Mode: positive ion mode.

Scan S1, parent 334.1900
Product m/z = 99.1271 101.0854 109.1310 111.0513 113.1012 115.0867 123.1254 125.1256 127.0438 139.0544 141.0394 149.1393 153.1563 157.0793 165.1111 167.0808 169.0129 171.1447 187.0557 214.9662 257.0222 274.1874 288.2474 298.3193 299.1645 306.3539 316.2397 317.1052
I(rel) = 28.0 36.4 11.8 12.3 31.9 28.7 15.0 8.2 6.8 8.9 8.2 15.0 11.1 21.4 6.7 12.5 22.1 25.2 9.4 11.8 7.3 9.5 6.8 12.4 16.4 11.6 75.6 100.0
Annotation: By mass alone: 149.1393 C5H17N4O+, 139.0544 C11H7+, 115.0867 C5H11N2O+. Formula: undetermined. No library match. RT = 16.3 min

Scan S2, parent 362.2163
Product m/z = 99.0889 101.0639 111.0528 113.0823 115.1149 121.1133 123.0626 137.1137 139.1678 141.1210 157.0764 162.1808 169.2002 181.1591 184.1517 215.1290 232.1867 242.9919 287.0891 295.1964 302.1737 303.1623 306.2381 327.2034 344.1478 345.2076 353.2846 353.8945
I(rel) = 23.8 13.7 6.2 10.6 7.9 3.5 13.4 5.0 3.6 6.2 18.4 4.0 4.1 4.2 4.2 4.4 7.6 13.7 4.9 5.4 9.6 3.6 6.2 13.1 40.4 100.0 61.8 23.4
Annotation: Ion formula C17H32NO7+; adduct and structure open. This scan alone may not settle the call. RT = 16.3 min

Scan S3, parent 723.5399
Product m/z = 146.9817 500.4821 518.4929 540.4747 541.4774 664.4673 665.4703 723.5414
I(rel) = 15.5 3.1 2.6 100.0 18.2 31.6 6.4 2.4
ann = [C2H5NaO4P+] - - - - [C36H68NNaO6P+] - [precursor]
Annotation: Tentatively the lipid SM 34:2;O2 (C39H77N2O6P, [M+Na]+). (p = 0.53). RT = 16.4 min

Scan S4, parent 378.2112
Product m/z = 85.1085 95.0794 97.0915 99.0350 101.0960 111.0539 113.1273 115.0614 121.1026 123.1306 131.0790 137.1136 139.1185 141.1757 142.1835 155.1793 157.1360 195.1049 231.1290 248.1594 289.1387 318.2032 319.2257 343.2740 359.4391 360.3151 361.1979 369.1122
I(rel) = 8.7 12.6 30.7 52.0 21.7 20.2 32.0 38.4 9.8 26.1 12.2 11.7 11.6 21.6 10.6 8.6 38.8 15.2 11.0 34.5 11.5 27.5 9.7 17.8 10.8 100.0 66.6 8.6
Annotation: By mass alone: 155.1793 C11H23+, 101.0960 C6H13O+. Formula: undetermined. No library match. RT = 16.5 min

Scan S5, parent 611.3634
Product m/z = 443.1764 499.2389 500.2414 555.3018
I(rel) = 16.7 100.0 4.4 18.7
ann = [C28H28O3P+] [C32H36O3P+] - [C36H44O3P+]
Annotation: Ion formula probably C40H52O3P+. Class: Benzene and substituted derivatives. (p = 0.66). RT = 16.6 min.
Candidates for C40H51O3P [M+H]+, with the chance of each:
  CC(C)(C)c1ccc(OP(Oc2ccc(-c3ccccc3)cc2)Oc2ccc(C(C)(C)C)cc2C(C)(C)C)c(C(C)(C)C)c1 (in silico), p=10%
  other, p=90%

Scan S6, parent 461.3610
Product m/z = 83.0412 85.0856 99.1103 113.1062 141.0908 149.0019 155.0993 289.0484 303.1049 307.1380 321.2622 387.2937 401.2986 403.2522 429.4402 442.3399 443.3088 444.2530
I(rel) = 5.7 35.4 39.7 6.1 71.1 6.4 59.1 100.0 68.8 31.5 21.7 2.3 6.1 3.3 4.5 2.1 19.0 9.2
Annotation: Ion formula probably C29H49O4+. This scan alone may not settle the call. Much of the strong signal is not assigned to this ion. RT = 16.6 min

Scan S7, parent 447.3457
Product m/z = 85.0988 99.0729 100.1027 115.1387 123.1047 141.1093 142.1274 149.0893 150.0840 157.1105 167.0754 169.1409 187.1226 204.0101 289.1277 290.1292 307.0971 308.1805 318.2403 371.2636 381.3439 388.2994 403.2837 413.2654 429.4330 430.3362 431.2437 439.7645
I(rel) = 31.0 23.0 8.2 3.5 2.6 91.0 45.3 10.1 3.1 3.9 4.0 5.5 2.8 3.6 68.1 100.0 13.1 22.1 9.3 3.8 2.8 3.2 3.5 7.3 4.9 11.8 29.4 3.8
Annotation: Ion formula probably C28H47O4+. Much of the strong signal is not assigned to this ion. RT = 16.7 min

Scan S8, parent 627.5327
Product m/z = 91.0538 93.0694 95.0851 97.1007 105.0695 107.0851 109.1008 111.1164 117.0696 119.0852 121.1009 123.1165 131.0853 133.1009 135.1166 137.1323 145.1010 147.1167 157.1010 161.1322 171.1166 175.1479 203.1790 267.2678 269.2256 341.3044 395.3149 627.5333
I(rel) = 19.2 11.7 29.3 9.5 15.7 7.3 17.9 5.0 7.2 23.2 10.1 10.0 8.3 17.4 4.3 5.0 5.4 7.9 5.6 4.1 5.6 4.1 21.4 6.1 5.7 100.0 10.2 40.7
ann = [C7H7+] [C7H9+] [C7H11+] [C7H13+] [C8H9+] [C8H11+] [C8H13+] [C8H15+] [C9H9+] [C9H11+] [C9H13+] [C9H15+] [C10H11+] [C10H13+] [C10H15+] [C10H17+] [C11H13+] [C11H15+] [C12H13+] [C12H17+] [C13H15+] [C13H19+] [C15H23+] [C18H35O+] [C20H29+] [C21H41O3+] [C24H43O4+] [precursor]
Annotation: Ion formula probably C41H71O4+. RT = 16.9 min

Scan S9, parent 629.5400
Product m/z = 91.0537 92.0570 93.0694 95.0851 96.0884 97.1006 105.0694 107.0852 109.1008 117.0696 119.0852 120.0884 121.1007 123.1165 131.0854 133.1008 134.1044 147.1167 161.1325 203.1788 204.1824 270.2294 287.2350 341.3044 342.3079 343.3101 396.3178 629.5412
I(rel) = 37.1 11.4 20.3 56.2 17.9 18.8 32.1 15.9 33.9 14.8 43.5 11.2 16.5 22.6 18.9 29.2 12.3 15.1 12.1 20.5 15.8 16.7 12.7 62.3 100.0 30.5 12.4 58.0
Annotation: Ion formula probably C41H71O4+. What was isolated is the M+2 isotope of that ion. (p = 0.68). RT = 17.0 min

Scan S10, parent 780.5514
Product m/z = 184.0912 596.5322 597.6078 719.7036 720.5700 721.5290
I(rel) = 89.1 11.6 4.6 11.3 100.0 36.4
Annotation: Likely the lipid PC 36:5 (C44H78NO8P, [M+H]+). Much of the strong signal is not assigned to this ion. RT = 17.2 min

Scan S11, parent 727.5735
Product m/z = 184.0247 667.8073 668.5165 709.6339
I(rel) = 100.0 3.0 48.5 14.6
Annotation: Likely formula C41H79N2O6P ([M+H]+, ion C41H80N2O6P+). This scan alone may not settle the call. (p = 0.76). RT = 17.2 min

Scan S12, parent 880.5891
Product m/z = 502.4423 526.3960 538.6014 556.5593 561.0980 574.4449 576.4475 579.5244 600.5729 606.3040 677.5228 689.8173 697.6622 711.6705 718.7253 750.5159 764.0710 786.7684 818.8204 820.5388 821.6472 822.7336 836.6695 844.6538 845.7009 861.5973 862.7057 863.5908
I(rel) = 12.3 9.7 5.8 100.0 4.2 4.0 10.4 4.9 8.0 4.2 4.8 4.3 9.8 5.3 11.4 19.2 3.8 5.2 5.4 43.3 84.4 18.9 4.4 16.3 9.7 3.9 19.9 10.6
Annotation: Ion formula probably C45H87NO13P+. This scan alone may not settle the call. RT = 17.3 min

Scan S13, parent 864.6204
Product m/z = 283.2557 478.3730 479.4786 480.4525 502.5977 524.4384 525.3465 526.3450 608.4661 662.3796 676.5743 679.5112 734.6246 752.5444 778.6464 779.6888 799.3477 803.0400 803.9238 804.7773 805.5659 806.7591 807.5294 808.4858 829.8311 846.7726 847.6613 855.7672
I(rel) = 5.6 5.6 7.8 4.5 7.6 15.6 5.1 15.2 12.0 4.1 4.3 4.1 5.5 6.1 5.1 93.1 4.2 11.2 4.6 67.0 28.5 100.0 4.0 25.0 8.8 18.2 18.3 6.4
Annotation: Ion formula probably C46H90NO11S+. This scan alone may not settle the call. Much of the strong signal is not assigned to this ion. RT = 17.5 min

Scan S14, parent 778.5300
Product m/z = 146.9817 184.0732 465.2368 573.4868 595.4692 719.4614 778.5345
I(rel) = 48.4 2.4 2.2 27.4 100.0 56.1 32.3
ann = [C2H5NaO4P+] - - [C37H65O4+] - [C39H69NaO8P+] [precursor]
Annotation: Ion formula probably C42H78NNaO8P+. Class: Glycerophospholipids. (p = 0.51). RT = 17.5 min

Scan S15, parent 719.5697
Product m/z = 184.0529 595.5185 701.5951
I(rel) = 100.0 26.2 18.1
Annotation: Ion formula probably C39H80N2O7P+. This scan alone may not settle the call. RT = 17.6 min

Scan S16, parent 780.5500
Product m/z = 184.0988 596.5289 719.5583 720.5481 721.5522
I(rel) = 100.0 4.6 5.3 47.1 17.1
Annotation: Ion formula probably C44H79NO8P+. This scan alone may not settle the call. Much of the strong signal is not assigned to this ion. RT = 17.6 min

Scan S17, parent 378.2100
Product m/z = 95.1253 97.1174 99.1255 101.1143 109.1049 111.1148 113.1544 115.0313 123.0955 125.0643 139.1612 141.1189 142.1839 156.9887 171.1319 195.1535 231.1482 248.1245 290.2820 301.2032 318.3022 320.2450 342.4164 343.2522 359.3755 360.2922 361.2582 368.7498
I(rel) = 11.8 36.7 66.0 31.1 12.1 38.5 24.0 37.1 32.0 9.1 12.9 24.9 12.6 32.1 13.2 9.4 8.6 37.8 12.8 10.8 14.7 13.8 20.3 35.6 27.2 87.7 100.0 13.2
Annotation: Formula: undetermined. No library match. RT = 17.8 min

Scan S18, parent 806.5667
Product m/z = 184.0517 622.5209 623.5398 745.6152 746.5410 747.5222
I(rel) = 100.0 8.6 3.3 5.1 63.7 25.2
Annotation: Ion formula probably C46H81NO8P+. (p = 0.65). RT = 17.9 min

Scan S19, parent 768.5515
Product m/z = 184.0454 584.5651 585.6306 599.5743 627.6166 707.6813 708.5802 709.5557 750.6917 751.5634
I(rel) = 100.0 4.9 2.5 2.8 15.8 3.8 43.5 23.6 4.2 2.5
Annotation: Ion formula probably C43H79NO8P+. This scan alone may not settle the call. RT = 17.9 min

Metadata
Mass spectrometer: LTQ Velos ETD
Preparation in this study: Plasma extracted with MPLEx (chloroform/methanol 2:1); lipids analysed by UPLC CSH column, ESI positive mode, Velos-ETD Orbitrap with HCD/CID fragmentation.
Run type: pooled QC
Method: LC-MS/MS lipidomics, positive mode
Project: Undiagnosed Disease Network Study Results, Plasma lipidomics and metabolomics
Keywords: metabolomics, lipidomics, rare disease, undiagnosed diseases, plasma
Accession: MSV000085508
